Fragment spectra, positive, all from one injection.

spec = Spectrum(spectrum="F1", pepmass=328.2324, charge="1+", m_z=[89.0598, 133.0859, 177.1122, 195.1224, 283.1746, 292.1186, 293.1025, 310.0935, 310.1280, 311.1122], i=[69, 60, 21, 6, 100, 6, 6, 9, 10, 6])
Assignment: By mass alone: 89.0598 C4H9O2+. tR 3.0 min.

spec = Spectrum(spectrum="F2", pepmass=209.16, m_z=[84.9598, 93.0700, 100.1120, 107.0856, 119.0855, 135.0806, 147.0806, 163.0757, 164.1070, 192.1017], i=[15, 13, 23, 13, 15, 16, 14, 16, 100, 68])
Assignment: No annotation. tR 3.0 min.

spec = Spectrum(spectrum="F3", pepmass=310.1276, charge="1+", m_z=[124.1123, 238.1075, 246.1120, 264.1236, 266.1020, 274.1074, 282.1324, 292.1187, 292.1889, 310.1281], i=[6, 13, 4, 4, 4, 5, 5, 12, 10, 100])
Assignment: Reads as calcium adduct ion (CaC12H25NO4Na+). Estimated probability 0.60. tR 3.0 min.

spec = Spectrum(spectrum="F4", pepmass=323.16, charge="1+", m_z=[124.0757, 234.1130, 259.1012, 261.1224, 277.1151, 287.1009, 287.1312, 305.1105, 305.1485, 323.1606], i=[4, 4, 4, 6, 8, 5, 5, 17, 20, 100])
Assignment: By mass alone: 124.0757 C7H10NO+. tR 3.0 min.

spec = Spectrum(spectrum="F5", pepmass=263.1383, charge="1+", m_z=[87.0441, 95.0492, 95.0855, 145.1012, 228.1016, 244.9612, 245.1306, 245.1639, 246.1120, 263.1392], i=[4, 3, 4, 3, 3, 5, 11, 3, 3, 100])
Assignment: By mass alone: 145.1012 C11H13+, 95.0855 C7H11+, 95.0492 C6H7O+, 87.0441 C4H7O2+. tR 3.0 min.

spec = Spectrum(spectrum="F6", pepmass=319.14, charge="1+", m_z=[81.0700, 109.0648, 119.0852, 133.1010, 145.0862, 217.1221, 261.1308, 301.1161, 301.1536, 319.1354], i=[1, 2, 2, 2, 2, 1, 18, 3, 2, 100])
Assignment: By mass alone: 145.0862 C7H13O3+, 133.1010 C10H13+, 119.0852 C9H11+, 109.0648 C7H9O+, 81.0700 C6H9+. tR 3.0 min.

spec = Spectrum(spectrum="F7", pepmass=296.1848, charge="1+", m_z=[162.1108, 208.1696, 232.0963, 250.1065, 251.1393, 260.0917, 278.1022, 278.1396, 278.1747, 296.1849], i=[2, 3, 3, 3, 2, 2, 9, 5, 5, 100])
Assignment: Unassigned. tR 3.0 min.

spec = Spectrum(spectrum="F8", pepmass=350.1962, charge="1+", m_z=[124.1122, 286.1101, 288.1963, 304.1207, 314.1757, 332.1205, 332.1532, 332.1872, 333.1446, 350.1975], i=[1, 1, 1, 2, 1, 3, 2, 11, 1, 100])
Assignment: By mass alone: 124.1122 C8H14N+. tR 3.1 min.

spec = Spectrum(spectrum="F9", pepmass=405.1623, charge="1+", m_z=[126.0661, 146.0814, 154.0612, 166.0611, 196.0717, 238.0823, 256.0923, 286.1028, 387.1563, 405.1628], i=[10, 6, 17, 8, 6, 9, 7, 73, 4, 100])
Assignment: By mass alone: 154.0612 C6H8N3O2+, 146.0814 C6H12NO3+, 126.0661 C5H8N3O+. tR 3.1 min.

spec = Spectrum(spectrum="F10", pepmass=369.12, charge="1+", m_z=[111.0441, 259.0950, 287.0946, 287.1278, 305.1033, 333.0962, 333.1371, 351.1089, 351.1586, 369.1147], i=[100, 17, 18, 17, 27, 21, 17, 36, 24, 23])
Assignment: By mass alone: 111.0441 C6H7O2+. tR 3.1 min.

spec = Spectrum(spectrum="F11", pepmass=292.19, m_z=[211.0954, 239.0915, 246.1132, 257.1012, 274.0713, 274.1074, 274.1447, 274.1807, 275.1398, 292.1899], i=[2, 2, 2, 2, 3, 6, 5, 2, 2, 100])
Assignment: Not annotated. tR 3.1 min.

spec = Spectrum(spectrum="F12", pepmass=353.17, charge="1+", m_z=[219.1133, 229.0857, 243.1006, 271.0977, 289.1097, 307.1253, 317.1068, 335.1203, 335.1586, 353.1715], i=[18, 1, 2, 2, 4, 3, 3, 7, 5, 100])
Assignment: No annotation. tR 3.1 min.

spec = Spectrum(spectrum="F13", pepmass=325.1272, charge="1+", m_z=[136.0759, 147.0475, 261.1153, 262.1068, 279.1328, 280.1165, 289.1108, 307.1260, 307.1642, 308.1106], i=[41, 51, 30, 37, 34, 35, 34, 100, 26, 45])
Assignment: By mass alone: 136.0759 C8H10NO+. tR 3.1 min.

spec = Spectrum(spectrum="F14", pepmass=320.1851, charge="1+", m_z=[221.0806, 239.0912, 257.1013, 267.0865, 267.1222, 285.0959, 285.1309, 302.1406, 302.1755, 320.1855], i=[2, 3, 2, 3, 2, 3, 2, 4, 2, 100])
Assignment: Not annotated. tR 3.2 min.

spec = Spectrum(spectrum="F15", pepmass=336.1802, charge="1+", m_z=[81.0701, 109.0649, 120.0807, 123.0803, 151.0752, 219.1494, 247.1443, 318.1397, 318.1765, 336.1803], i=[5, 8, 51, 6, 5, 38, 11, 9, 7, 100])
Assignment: By mass alone: 120.0807 C8H10N+, 109.0649 C7H9O+, 81.0701 C6H9+. tR 3.2 min.

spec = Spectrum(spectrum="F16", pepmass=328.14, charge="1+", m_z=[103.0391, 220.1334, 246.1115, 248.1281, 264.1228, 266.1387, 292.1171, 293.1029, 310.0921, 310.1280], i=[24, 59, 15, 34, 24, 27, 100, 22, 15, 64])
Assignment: Reads as calcium adduct ion (CaC12H27NO5Na+). Estimated probability 0.58. tR 3.2 min.

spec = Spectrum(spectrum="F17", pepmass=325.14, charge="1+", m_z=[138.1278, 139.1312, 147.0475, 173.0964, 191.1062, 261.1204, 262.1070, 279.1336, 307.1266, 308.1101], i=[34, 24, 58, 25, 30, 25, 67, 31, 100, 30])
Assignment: By mass alone: 138.1278 C9H16N+. tR 3.2 min.

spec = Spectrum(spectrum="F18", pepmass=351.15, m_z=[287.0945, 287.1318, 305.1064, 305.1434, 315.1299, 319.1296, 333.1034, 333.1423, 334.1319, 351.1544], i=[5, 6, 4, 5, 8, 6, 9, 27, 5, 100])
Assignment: Likely metal adduct ion. Estimated probability 0.57. tR 3.2 min.

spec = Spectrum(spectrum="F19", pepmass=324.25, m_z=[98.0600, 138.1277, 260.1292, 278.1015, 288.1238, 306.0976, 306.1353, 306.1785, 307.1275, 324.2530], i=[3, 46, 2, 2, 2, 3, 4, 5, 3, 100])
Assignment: By mass alone: 98.0600 C5H8NO+. tR 3.2 min.

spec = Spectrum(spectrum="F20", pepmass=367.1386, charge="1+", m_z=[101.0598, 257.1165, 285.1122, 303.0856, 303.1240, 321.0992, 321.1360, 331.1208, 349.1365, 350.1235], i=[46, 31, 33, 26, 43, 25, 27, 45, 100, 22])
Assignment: By mass alone: 101.0598 C5H9O2+. tR 3.2 min.

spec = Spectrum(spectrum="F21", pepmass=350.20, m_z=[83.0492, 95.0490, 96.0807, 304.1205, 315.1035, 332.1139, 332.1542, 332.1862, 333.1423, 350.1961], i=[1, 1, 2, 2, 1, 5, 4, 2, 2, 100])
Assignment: By mass alone: 96.0807 C6H10N+, 83.0492 C5H7O+. tR 3.2 min.

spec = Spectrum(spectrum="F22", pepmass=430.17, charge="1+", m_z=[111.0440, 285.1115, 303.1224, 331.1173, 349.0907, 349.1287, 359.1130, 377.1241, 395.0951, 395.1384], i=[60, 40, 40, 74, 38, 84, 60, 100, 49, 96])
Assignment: By mass alone: 111.0440 C6H7O2+. tR 3.3 min.

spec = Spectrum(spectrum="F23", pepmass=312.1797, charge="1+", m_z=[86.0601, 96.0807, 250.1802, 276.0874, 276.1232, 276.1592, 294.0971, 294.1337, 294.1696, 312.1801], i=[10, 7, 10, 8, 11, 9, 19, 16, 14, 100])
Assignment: By mass alone: 96.0807 C6H10N+, 86.0601 C4H8NO+. tR 3.3 min.

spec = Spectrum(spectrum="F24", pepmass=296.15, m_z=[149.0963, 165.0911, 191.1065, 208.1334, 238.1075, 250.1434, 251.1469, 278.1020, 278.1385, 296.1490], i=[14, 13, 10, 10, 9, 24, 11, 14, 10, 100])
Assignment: By mass alone: 149.0963 C10H13O+. tR 3.3 min.

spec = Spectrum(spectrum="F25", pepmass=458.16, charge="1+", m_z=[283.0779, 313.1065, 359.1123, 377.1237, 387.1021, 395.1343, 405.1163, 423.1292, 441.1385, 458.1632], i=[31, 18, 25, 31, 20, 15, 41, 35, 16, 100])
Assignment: Likely metal adduct ion. Estimated probability 0.59. tR 3.3 min.

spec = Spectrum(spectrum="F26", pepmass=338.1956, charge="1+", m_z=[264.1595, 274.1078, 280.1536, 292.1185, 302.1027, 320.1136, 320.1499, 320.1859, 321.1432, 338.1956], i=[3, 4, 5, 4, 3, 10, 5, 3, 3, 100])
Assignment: No confident match or formula. tR 3.3 min.

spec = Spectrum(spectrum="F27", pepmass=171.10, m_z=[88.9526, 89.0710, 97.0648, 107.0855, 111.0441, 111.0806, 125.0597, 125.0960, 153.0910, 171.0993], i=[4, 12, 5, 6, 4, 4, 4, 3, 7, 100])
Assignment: By mass alone: 125.0960 C8H13O+, 125.0597 C7H9O2+, 111.0806 C7H11O+, 111.0441 C6H7O2+, 107.0855 C8H11+, 97.0648 C6H9O+. tR 3.3 min.

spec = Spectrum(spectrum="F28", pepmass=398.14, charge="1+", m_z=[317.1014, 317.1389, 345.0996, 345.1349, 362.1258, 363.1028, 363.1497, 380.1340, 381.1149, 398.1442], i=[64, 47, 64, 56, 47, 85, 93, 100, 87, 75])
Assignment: Not annotated. tR 3.3 min.

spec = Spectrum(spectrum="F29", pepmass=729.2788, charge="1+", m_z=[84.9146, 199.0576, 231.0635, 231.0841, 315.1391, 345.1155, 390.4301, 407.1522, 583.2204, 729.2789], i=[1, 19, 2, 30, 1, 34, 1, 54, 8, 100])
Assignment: Not annotated. tR 3.3 min.

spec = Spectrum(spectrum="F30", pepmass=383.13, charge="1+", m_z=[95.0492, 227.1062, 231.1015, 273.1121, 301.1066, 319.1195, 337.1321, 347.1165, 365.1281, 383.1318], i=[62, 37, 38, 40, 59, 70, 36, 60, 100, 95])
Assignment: Reads as calcium adduct ion (CaC18H28O4Cl+). Estimated probability 0.62. tR 3.3 min.

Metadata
Source given for the study: environmental samples
Instrument: Q Exactive
Setting: coral reef
Extract: PPL solid phase extraction
Material: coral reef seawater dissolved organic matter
Study: Coral Reef DOM - HRAMP
Keywords: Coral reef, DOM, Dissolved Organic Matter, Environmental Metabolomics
